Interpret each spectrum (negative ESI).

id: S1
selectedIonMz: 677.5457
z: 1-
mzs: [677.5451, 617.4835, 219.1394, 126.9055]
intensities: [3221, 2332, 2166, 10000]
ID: Likely inorganic or metal-containing ion. A better scan would help confirm this. Eluted at 664 s.

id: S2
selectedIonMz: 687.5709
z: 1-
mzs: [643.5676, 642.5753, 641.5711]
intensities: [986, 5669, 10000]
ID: Likely inorganic or metal-containing ion. Eluted at 665 s.

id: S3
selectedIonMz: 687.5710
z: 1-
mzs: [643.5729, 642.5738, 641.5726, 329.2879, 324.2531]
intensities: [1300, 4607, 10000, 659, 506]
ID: Likely inorganic or metal-containing ion. Eluted at 666 s.

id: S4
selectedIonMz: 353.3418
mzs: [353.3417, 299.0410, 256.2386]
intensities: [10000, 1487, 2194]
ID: Best ion formula, uncertain: C23H45O2-. A better scan would help confirm this. Eluted at 667 s.

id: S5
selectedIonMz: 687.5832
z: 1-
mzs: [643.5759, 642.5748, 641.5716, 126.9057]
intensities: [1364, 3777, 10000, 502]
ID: Likely inorganic or metal-containing ion. Eluted at 670 s.

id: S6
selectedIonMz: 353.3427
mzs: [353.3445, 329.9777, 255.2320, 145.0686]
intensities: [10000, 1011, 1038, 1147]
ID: Likely formula C23H46O2 ([M-H]-, ion C23H45O2-). Eluted at 670 s.

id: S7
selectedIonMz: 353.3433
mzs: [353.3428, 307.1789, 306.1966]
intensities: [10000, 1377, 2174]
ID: Best ion formula, uncertain: C23H45O2-. A better scan would help confirm this. Eluted at 672 s.

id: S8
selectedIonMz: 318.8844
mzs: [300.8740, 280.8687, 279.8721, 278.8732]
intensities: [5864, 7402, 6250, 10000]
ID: Likely inorganic or metal-containing ion. Eluted at 698 s.

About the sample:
Organism: Asparagopsis taxiformis
MS platform: Bruker timsTOF
Material: gametophyte thalli
Time: Summer
Sampling year: 2021
Sample: fractiontype: B'; sample source: sample; month: 8
Title: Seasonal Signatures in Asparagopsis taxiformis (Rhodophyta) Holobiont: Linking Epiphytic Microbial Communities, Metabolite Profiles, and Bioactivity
